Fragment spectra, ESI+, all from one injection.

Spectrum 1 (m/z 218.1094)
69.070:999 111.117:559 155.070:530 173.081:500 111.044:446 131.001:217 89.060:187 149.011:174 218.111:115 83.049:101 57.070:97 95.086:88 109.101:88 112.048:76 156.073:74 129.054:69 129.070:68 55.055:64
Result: Best ion formula, uncertain: C10H17O5+. The selected precursor is its M+1 isotope peak. Estimated probability 0.76. Elutes at 482 s.

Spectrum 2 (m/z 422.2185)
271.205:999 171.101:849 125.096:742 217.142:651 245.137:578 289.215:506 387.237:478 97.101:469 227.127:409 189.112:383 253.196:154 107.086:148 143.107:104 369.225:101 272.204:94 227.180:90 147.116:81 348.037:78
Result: Small ions: 107.086 C8H11+, 97.101 C7H13+. Formula candidates: C22H32NO7+, score 0.13. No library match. Elutes at 504 s.

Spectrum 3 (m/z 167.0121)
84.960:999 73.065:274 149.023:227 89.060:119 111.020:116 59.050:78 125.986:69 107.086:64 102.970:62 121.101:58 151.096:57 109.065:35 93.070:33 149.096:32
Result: Small ions: 59.050 C3H7O+. Formula: undetermined. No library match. Elutes at 505 s.

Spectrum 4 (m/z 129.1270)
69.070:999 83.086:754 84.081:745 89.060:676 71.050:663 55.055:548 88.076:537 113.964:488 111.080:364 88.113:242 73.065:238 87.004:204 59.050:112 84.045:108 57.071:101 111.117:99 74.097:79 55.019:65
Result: Precursor loses C2H6O to 83.086, C4H8 to 73.065. Small ions: 111.117 C8H15+, 88.113 C5H14N+, 84.081 C5H10N+, 83.086 C6H11+, 74.097 C4H12N+, 73.065 C4H9O+, 71.050 C4H7O+, 69.070 C5H9+, 59.050 C3H7O+, 57.071 C4H9+, 55.055 C4H7+. Commonly read as 84.081 (lysine or pipecolate immonium), though other structures fit. Formula: undetermined. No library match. Elutes at 509 s.

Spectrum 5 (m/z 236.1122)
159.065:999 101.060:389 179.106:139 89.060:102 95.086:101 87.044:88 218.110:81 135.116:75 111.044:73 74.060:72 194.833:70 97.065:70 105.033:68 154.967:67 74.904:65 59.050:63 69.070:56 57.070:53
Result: Likely triacetin, CC(=O)OCC(COC(C)=O)OC(C)=O (C9H14O6, [M+NH4]+). Likely class: Carboxylic acids and derivatives. Estimated probability 0.71. Elutes at 511 s.
Candidates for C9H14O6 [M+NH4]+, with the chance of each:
  triacetin, CC(=O)OCC(COC(C)=O)OC(C)=O, p=0.71
  1,1-diacetyloxypropan-2-yl acetate, CC(=O)OC(C)C(OC(C)=O)OC(C)=O, p=0.06
  none of these, p=0.23
Assigned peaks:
  57.070: C4H9+
  59.050: C3H7O+
  69.070: C5H9+
  87.044: C4H7O2+
  89.060: C4H9O2+
  95.086: C7H11+
  97.065: C6H9O+
  101.060: C5H9O2+
  105.033: C7H5O+
  111.044: C6H7O2+
  159.065: C7H11O4+ (loss of C2H7NO2)

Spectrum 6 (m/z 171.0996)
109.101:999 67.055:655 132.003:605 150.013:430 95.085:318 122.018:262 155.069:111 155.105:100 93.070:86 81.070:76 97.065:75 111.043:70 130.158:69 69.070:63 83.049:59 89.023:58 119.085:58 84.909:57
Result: Best ion formula, uncertain: C9H15O3+. This scan alone may not settle the call. Estimated probability 0.71. Elutes at 515 s.
Candidates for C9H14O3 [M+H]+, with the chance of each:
  4-hydroxybut-2-enyl 2-methylbut-2-enoate, CC=C(C)C(=O)OCC=CCO, p=0.12
  Myrotheciumone A, CC1C2CC(=O)OC2CC1(C)O, p=0.03
  none of these, p=0.85
Assigned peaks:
  67.055: C5H7+
  69.070: C5H9+
  81.070: C6H9+ (loss of C3H6O3)
  83.049: C5H7O+ (loss of C4H8O2)
  89.023: C3H5O3+ (loss of C6H10)
  93.070: C7H9+ (loss of C2H6O3)
  95.085: C7H11+ (loss of C2H4O3)
  97.065: C6H9O+ (loss of C3H6O2)
  109.101: C8H13+ (loss of CH2O3)
  111.043: C6H7O2+ (loss of C3H8O)
  155.069: C8H11O3+ (loss of CH4)

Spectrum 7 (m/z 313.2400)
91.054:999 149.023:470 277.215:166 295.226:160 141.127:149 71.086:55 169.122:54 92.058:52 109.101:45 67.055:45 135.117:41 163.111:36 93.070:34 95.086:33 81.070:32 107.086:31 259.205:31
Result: Small ions: 91.054 C7H7+, 71.086 C5H11+. Commonly read as 91.054 (benzyl or tropylium), though other structures fit. Formula: undetermined. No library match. Elutes at 519 s.

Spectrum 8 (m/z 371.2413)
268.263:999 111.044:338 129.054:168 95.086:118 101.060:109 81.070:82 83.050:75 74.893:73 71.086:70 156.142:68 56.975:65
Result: Small ions: 111.044 C6H7O2+, 101.060 C5H9O2+, 95.086 C7H11+, 83.050 C5H7O+, 81.070 C6H9+, 71.086 C5H11+. Formula: undetermined. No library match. Elutes at 526 s.

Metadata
Listed for the study as a whole: Bacteria, Fungi
MS platform: Q Exactive Plus
Study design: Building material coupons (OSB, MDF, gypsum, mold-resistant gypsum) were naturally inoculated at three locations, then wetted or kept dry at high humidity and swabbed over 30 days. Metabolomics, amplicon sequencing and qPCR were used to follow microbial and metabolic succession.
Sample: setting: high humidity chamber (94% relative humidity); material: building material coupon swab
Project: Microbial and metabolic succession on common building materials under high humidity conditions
